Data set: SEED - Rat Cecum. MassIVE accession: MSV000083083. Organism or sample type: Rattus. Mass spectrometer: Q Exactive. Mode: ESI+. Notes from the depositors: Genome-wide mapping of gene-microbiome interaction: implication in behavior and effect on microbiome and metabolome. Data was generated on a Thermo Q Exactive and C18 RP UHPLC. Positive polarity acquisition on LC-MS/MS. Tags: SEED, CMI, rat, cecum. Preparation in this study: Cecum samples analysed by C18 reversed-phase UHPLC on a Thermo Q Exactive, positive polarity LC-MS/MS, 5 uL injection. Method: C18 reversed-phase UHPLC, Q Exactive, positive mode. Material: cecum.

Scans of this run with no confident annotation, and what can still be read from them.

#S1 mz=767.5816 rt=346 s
- 357.2788 : 100 = C24H37O2+
- 339.2680 : 14 = C24H35O+
- 358.2821 : 12
- 135.1164 : 9 = C10H15+
- 221.1528 : 5 = C14H21O2+
- 107.0853 : 5 = C8H11+
- 215.1792 : 5 = C16H23+
- 147.1172 : 4 = C11H15+
- 81.0700 : 4 = C6H9+
- 229.1946 : 4
Result: [M+H]+ of C48H78O7; a weak lead is CC(CCC(=O)OC1CCC2(C)C(CCC3C2CC(O)C2(C)C(C(C)CCC(=O)O)CCC32)C1)C1CCC2C3CCC4CC(O)CCC4(C)C3CC(O)C12C or something close to it. Class: Steroids and steroid derivatives.

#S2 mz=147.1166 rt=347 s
- 147.1167 : 100 = C11H15+ (precursor)
- 105.0698 : 67 = C8H9+ (loss of C3H6)
- 123.9643 : 66
- 119.0855 : 52 = C9H11+ (loss of C2H4)
- 91.0542 : 23 = C7H7+ (loss of C4H8)
- 124.0149 : 11
- 64.9275 : 11
- 105.9538 : 6
- 67.0545 : 4 = C5H7+ (loss of C6H8)
- 81.0701 : 3 = C6H9+ (loss of C5H6)
Result: Best ion formula, uncertain: C11H15+.

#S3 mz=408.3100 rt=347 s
- 355.2632 : 100 = C24H35O2+ (loss of 2 H2O + NH3)
- 337.2522 : 48 = C24H33O+ (loss of H9NO3)
- 373.2735 : 25 = C24H37O3+ (loss of H2O + NH3)
- 356.2674 : 19
- 121.1012 : 12 = C9H13+
- 147.1169 : 11 = C11H15+
- 107.0857 : 11 = C8H11+
- 95.0854 : 10 = C7H11+
- 119.0855 : 10 = C9H11+
- 145.1013 : 10 = C11H13+
Result: [M+NH4]+ of C24H38O4; a weak lead is 7alpha-hydroxy-3-oxo-5beta-cholan-24-oate, CC(CCC(=O)O)C1CCC2C3C(O)CC4CC(=O)CCC4(C)C3CCC12C or something close to it.
Possible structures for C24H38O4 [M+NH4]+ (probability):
- Apocholic acid, CC(CCC(=O)O)C1CCC2=C3CCC4CC(O)CCC4(C)C3CC(O)C21C 0.30
- 7alpha-hydroxy-3-oxo-5beta-cholan-24-oate, CC(CCC(=O)O)C1CCC2C3C(O)CC4CC(=O)CCC4(C)C3CCC12C 0.12
- other 0.58

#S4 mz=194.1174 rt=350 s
- 194.1174 : 100 = C11H16NO2+ (precursor)
- 135.0439 : 58 = C8H7O2+ (loss of C3H9N)
- 71.9521 : 28
- 111.9683 : 21
- 58.0656 : 17 = C3H8N+
- 130.9888 : 11
- 135.1170 : 11 = C10H15+ (loss of CHNO2)
- 112.9784 : 9
- 129.9787 : 8
- 148.9771 : 7
Result: C11H16NO2+; most likely C11H16NO2 as [M]+. No structure assigned.
Possible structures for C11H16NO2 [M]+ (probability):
- (4-carboxyphenyl)methyl-trimethylazanium, C[N+](C)(C)Cc1ccc(C(=O)O)cc1 0.48
- (3-carboxyphenyl)methyl-trimethylazanium, C[N+](C)(C)Cc1cccc(C(=O)O)c1 0.03
- other 0.49

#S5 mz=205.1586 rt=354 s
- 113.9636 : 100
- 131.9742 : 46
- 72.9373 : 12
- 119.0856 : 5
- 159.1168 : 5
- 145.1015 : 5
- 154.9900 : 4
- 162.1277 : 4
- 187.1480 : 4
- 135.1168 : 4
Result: Ion formula C14H21O+; adduct and structure open. Much of the strong signal is not assigned to this ion.

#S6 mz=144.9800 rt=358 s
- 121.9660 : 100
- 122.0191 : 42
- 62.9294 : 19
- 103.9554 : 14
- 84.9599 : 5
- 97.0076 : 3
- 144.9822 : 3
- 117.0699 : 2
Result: Likely inorganic or metal-containing ion.

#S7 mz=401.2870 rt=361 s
- 401.2874 : 100 = C20H42NaO6+ (precursor)
- 115.0366 : 36 = C3H8NaO3+
- 383.3298 : 13
- 161.1320 : 2 = C12H17+
Result: C20H42NaO6+; most likely C20H42O6 as [M+Na]+. No structure assigned. This scan alone may not settle the call.

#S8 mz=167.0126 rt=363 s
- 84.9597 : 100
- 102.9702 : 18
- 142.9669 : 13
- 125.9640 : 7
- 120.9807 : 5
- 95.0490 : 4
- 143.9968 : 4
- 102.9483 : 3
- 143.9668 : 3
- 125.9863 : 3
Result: Likely inorganic or metal-containing ion.

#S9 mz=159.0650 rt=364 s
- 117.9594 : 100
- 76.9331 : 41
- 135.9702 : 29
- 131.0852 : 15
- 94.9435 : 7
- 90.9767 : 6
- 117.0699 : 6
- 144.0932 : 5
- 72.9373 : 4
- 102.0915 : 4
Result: Likely inorganic or metal-containing ion. This scan alone may not settle the call.

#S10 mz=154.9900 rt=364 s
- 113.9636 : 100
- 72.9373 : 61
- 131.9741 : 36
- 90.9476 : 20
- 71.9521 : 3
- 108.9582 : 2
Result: Likely inorganic or metal-containing ion.

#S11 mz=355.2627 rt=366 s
- 355.2629 : 100 = C24H35O2+ (precursor)
- 179.0336 : 28
- 109.1014 : 25 = C8H13+
- 107.0854 : 22 = C8H11+
- 337.2518 : 20 = C24H33O+ (loss of H2O)
- 133.1014 : 8 = C10H13+
- 159.1173 : 8 = C12H15+
- 121.1009 : 8 = C9H13+
- 145.1010 : 7 = C11H13+
- 105.0700 : 6 = C8H9+
Result: Ion formula C24H35O2+; adduct and structure open.

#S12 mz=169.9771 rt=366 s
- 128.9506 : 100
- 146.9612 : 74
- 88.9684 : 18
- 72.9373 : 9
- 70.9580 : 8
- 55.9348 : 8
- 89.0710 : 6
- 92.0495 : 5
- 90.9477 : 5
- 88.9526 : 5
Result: Likely inorganic or metal-containing ion.

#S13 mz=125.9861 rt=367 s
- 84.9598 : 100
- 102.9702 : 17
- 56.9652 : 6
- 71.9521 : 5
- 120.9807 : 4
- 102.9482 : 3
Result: Reads as calcium adduct ion (CaC3H4NO2+).

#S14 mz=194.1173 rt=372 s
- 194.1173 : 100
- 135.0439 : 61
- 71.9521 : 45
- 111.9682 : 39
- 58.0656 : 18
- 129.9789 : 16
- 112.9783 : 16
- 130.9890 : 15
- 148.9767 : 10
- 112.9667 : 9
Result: C11H16NO2+; most likely C11H16NO2 as [M]+. No structure assigned.

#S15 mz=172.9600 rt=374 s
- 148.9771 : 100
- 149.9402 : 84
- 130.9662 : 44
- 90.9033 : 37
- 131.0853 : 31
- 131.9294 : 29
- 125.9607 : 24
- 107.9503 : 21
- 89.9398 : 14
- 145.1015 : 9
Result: Likely inorganic or metal-containing ion.
